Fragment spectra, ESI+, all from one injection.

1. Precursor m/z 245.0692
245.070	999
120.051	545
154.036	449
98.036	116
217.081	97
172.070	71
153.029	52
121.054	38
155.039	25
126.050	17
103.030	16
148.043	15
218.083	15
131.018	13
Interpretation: Candidate ion formulas, none certain: C8H13N4O3S+, score 0.20. Retention time: 2.6 min.

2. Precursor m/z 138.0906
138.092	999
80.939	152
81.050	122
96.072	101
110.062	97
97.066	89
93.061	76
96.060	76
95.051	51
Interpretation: Best ion formula, uncertain: C8H12NO+. This scan alone may not settle the call. Retention time: 8.9 min.

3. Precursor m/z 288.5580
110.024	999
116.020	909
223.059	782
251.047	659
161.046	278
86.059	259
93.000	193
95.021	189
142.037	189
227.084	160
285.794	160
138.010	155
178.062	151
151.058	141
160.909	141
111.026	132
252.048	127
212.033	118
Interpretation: By mass alone: 86.059 C4H8NO+. Retention time: 4.0 min.

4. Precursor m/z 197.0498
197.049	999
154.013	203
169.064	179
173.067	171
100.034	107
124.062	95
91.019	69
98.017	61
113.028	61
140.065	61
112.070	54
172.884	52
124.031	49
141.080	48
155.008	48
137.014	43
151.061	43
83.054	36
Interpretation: Not annotated. Retention time: 4.3 min.

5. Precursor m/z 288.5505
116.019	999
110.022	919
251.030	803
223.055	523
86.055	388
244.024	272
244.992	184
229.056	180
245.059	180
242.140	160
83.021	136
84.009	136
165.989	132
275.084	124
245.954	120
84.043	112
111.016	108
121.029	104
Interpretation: By mass alone: 84.009 C3H2NO2+. Retention time: 3.5 min.

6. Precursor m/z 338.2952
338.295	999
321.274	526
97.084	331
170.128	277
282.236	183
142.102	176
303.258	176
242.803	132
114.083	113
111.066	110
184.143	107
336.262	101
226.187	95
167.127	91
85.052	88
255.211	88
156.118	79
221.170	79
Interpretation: Precursor loses H2O + NH3 to 303.258. Retention time: 7.9 min.

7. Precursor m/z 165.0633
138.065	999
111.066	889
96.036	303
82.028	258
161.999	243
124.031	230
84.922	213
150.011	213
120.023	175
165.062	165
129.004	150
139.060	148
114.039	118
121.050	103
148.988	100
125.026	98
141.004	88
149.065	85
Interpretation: No annotation. Retention time: 3.3 min.

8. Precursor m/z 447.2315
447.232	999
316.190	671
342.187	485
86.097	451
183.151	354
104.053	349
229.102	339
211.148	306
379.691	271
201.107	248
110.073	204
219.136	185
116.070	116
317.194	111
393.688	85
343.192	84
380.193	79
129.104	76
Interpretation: By mass alone: 116.070 C5H10NO2+, 86.097 C5H12N+. Commonly read as 86.097 (leucine or isoleucine immonium), though other structures fit. Candidate ion formulas, none certain: C24H35N2O4S+, score 0.28. Retention time: 2.1 min.

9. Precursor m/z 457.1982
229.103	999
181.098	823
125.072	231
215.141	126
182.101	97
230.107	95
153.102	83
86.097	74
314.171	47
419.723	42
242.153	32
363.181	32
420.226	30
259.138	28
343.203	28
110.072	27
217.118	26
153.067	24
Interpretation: Best ion formula, uncertain: C20H33N4O4S2+. Estimated probability 0.85. Retention time: 2.0 min.

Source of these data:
Organism listed for the study: Escherichia coli
Acquired on: maXis 4G
Extract: solid-phase extraction, methanol eluate
Medium: tryptic soy broth
Material: culture supernatant
Dataset: AMG Bloom Attack
Tags: bacteria, cultures, bloom
